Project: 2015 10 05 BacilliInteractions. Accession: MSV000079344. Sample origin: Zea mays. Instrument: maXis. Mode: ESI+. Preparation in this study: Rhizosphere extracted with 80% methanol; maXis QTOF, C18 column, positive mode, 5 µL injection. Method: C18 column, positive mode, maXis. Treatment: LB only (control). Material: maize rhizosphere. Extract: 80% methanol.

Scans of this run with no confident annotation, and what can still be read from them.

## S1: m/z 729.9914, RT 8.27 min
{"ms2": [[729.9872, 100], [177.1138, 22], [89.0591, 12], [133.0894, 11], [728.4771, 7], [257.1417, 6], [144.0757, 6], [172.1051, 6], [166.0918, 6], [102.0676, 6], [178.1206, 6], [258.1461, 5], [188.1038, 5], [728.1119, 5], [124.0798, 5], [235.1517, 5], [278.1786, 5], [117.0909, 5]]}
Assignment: By mass alone: 144.0757 C5H10N3O2+, 89.0591 C4H9O2+. Commonly read as 89.0591 (polyethylene glycol unit), though other structures fit. Formula: undetermined. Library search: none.

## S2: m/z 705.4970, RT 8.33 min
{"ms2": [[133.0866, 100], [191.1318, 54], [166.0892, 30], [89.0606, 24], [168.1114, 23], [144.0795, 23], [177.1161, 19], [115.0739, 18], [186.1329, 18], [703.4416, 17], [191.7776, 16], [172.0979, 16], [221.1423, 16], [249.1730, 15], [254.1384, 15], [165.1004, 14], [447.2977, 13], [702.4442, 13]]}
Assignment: By mass alone: 89.0606 C4H9O2+. Commonly read as 89.0606 (polyethylene glycol unit), though other structures fit. Formula: undetermined. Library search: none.

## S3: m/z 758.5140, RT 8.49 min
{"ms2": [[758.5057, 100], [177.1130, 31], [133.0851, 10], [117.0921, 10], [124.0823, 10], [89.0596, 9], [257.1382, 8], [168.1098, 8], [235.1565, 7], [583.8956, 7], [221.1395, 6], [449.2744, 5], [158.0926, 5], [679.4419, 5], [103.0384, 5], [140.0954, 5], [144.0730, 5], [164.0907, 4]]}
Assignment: By mass alone: 117.0921 C6H13O2+, 103.0384 C4H7O3+, 89.0596 C4H9O2+. Commonly read as 89.0596 (polyethylene glycol unit), though other structures fit. Formula: undetermined. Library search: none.

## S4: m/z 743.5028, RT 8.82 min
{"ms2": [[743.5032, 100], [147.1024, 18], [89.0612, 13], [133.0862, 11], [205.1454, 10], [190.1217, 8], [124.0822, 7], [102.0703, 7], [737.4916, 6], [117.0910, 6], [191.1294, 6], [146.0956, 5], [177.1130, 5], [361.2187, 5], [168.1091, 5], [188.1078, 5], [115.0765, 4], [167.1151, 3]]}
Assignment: By mass alone: 115.0765 C6H11O2+, 89.0612 C4H9O2+. Commonly read as 89.0612 (polyethylene glycol unit), though other structures fit. Formula: undetermined. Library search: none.

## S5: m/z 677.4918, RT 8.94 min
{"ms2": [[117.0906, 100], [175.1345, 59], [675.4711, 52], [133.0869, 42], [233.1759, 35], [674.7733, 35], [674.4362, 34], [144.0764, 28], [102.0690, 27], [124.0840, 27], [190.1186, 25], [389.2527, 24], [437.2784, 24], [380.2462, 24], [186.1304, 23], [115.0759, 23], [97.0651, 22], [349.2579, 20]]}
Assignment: Formula: undetermined. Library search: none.

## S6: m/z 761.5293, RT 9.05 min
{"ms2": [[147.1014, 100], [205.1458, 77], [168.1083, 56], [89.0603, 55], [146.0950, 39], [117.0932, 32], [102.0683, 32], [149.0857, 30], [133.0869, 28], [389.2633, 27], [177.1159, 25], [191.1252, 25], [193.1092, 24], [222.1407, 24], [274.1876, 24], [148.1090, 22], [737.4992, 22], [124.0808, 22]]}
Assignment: By mass alone: 89.0603 C4H9O2+. Commonly read as 89.0603 (polyethylene glycol unit), though other structures fit. Formula: undetermined. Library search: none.

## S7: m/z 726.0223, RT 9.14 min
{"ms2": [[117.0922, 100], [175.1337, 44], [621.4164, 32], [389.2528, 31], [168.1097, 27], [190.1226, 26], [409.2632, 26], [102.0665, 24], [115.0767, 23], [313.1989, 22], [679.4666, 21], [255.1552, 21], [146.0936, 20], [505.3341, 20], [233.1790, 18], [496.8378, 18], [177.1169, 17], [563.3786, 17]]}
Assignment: By mass alone: 117.0922 C6H13O2+, 115.0767 C6H11O2+. Formula: undetermined. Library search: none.

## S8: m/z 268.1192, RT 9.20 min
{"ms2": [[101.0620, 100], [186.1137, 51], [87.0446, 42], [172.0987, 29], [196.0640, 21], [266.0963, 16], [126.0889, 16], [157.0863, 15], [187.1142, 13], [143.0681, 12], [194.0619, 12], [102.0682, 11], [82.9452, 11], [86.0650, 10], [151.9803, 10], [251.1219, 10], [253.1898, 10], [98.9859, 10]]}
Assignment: Best ion formula, uncertain: C13H18NO5+. This scan alone may not settle the call. Much of the strong signal is not assigned to this ion.

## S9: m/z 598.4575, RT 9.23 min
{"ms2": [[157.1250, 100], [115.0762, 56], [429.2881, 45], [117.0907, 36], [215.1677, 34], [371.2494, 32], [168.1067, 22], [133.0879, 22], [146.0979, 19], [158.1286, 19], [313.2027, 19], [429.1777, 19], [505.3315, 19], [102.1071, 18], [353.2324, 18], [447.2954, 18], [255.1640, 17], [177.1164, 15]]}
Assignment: By mass alone: 146.0979 C10H12N+, 115.0762 C6H11O2+. Formula: undetermined. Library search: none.

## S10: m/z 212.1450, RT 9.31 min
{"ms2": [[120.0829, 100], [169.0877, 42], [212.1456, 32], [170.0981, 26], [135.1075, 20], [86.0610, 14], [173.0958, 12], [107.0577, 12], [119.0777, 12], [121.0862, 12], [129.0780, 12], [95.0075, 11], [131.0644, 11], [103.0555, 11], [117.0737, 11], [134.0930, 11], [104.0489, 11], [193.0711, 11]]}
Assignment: Composition C15H18N+; not identified further. This scan alone may not settle the call. Much of the strong signal is not assigned to this ion.

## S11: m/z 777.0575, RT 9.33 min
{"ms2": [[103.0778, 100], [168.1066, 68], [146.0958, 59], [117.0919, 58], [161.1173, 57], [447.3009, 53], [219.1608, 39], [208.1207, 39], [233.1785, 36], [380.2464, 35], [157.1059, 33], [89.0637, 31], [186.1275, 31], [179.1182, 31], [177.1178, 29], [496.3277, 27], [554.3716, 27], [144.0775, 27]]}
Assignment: By mass alone: 117.0919 C6H13O2+. Formula: undetermined. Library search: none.

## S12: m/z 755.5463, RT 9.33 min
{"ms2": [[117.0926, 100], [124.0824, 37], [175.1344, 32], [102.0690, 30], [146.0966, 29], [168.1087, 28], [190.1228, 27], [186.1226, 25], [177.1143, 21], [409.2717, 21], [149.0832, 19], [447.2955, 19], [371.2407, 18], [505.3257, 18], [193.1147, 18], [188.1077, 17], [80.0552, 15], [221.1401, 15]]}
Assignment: By mass alone: 146.0966 C10H12N+. Formula: undetermined. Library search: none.

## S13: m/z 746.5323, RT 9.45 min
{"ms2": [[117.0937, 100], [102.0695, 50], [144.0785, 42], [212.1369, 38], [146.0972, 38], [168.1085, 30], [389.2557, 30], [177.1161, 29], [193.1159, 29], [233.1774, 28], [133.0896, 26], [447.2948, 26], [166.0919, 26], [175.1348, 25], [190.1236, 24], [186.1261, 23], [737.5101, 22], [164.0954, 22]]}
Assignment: By mass alone: 146.0972 C10H12N+. Formula: undetermined. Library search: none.

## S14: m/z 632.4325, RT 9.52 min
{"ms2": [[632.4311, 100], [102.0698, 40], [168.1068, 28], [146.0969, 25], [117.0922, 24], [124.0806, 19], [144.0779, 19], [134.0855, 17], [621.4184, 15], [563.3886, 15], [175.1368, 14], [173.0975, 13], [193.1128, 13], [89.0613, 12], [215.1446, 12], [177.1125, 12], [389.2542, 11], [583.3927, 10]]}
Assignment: By mass alone: 146.0969 C10H12N+, 117.0922 C6H13O2+. Formula: undetermined. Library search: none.

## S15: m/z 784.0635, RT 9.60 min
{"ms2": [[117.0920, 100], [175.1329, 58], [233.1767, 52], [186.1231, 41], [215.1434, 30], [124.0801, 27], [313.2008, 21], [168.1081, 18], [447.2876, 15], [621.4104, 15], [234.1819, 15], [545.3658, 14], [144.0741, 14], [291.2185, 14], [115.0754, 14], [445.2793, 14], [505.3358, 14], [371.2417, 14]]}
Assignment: By mass alone: 117.0920 C6H13O2+. Formula: undetermined. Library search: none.

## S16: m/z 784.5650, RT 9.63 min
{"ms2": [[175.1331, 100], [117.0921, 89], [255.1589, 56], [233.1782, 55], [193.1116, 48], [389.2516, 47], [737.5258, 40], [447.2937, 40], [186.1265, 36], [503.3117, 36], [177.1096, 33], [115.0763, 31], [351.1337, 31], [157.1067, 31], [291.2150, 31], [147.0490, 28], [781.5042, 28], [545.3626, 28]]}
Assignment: By mass alone: 117.0921 C6H13O2+, 115.0763 C6H11O2+. Formula: undetermined. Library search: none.

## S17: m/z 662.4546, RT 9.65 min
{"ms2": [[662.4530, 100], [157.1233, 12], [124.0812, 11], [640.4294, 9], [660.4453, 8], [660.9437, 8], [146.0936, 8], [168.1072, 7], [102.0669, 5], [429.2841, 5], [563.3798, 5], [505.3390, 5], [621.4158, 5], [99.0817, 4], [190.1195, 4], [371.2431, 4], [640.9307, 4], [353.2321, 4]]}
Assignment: By mass alone: 157.1233 C9H17O2+, 99.0817 C6H11O+. Formula: undetermined. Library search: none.

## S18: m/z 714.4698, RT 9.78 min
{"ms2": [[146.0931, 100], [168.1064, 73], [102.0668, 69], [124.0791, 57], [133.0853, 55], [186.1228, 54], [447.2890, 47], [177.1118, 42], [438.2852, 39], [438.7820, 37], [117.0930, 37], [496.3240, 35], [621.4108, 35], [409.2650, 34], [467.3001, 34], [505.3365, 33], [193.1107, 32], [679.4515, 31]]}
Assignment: Formula: undetermined. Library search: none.

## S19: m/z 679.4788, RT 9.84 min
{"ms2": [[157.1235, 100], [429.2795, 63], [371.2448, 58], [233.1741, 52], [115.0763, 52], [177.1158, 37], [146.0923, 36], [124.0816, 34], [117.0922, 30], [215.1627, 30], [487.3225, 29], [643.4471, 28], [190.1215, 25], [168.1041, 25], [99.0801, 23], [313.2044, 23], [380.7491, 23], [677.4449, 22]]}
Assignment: By mass alone: 157.1235 C9H17O2+, 117.0922 C6H13O2+, 115.0763 C6H11O2+. Formula: undetermined. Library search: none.

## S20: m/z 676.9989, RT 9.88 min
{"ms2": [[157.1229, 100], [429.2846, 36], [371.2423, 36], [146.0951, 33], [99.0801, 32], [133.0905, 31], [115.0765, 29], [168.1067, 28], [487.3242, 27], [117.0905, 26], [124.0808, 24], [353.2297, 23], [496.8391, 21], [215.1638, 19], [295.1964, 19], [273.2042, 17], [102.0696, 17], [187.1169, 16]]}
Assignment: By mass alone: 115.0765 C6H11O2+. Formula: undetermined. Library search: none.

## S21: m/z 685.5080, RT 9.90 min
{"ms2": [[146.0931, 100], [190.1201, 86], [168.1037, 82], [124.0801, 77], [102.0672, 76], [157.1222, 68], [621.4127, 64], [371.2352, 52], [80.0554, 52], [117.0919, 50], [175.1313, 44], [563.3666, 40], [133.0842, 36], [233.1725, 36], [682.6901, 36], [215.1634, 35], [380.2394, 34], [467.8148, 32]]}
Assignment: By mass alone: 117.0919 C6H13O2+. Formula: undetermined. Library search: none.

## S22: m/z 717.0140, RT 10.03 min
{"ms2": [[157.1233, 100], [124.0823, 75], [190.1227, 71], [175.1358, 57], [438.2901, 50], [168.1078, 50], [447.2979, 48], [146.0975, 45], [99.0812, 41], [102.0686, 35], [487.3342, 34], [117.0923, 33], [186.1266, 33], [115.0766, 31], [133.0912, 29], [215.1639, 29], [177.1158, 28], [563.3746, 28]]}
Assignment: By mass alone: 157.1233 C9H17O2+, 146.0975 C10H12N+, 117.0923 C6H13O2+, 115.0766 C6H11O2+. Formula: undetermined. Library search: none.

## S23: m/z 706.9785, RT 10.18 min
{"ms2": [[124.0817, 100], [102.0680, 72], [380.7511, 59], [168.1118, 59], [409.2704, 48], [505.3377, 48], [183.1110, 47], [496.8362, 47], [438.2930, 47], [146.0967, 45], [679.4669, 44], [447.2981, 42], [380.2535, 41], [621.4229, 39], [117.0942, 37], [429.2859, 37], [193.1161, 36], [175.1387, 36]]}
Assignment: By mass alone: 146.0967 C10H12N+. Formula: undetermined. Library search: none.

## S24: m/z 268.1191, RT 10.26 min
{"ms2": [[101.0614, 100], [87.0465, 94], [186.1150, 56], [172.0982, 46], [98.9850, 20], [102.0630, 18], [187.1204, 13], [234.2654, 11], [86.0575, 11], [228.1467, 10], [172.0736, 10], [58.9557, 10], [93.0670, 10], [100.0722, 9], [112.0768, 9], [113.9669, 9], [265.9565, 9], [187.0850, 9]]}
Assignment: By mass alone: 112.0768 C6H10NO+. Formula: undetermined. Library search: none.

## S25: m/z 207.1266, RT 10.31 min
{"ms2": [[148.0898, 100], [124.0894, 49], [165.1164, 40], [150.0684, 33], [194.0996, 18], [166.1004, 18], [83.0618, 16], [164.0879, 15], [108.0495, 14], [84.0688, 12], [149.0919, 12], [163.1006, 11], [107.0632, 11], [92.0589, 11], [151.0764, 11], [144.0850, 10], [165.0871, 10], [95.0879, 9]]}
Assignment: Losses from the precursor: C2H2O to 165.1164. By mass alone: 83.0618 C4H7N2+. Formula: undetermined. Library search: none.
